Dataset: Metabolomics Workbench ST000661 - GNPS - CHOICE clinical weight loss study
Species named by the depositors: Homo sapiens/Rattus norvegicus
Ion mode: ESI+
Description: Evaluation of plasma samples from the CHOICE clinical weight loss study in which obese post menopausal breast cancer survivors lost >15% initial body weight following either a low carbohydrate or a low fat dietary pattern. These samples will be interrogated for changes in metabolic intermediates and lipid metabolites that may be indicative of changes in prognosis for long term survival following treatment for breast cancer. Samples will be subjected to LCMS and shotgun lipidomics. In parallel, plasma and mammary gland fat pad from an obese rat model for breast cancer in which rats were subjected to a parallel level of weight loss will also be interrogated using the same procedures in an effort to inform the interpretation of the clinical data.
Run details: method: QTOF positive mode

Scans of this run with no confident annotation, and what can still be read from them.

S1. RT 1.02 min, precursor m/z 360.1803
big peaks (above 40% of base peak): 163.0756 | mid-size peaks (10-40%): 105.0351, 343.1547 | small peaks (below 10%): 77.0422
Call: Tentatively Di(propylene glycol) dibenzoate, CC(COCC(C)OC(=O)c1ccccc1)OC(=O)c1ccccc1 or a related isomer (C20H22O5, [M+NH4]+). (p = 0.58).
Structure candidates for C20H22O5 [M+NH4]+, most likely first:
  Di(propylene glycol) dibenzoate, CC(COCC(C)OC(=O)c1ccccc1)OC(=O)c1ccccc1 0.40
  3-(3-benzoyloxypropoxy)propyl benzoate, O=C(OCCCOCCCOC(=O)c1ccccc1)c1ccccc1 0.08
  2-(2-benzoyloxypropoxy)propyl benzoate, CC(COC(=O)c1ccccc1)OCC(C)OC(=O)c1ccccc1 0.04
  2-(1-benzoyloxypropan-2-yloxy)propyl benzoate, CC(COC(=O)c1ccccc1)OC(C)COC(=O)c1ccccc1 0.03
  other 0.45
Fragment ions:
  343.1547 C20H23O5+ (NH3 lost)
  163.0756 C10H11O2+ (C10H15NO3 lost)

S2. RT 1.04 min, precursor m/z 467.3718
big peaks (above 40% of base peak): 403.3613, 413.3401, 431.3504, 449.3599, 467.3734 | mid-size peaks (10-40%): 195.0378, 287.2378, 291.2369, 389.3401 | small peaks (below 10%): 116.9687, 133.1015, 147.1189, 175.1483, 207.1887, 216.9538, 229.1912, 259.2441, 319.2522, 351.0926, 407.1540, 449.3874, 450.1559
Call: Losses from the precursor: 3 H2O to 413.3401. Fragments with one fitting formula: 133.1015 C10H13+.

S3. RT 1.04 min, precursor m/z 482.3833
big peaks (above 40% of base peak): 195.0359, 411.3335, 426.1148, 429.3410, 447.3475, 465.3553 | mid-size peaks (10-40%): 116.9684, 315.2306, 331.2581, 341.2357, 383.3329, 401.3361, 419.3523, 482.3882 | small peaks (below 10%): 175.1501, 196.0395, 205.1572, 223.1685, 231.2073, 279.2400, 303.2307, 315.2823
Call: Best ion formula, uncertain: C28H52NO5+. A better scan would help confirm this.

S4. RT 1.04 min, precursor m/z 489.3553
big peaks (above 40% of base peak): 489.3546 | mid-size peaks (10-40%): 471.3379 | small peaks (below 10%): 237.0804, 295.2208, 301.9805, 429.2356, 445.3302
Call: Best ion formula, uncertain: C28H50NaO5+. This ion alone may not settle the call.

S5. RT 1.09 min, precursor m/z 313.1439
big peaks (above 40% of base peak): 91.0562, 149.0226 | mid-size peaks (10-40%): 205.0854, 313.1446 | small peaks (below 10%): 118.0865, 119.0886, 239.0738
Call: [M+H]+ of C19H20O4; probably Benzyl butyl phthalate, CCCCOC(=O)c1ccccc1C(=O)OCc1ccccc1 or a near isomer. A better scan would help confirm this. (p = 0.77).
Structure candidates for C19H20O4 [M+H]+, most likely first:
  Benzyl butyl phthalate, CCCCOC(=O)c1ccccc1C(=O)OCc1ccccc1 0.77
  other 0.23
Fragment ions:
  313.1446 C19H21O4+ (precursor)
  205.0854 C12H13O3+ (C7H8O lost)
  149.0226 C8H5O3+ (C11H16O lost)

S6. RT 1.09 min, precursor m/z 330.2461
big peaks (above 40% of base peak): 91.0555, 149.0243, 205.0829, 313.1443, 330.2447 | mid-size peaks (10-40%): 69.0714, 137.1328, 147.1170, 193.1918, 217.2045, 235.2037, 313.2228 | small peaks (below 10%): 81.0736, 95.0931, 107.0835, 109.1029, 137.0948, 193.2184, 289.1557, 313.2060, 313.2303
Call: Fragments with one fitting formula: 137.1328 C10H17+.

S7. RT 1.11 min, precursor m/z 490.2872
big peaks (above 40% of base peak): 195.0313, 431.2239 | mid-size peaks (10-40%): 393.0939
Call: Composition C22H46NNaO7P+; not identified further. A better scan would help confirm this.

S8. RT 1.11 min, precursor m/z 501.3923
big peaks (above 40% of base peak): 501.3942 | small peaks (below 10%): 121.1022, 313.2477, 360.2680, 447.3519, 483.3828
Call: Best ion formula, uncertain: C32H53O4+. (p = 0.90).
Fragment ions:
  501.3942 C32H53O4+ (precursor)
  483.3828 C32H51O3+ (H2O lost)
  360.2680 C23H36O3+•
  121.1022 C9H13+
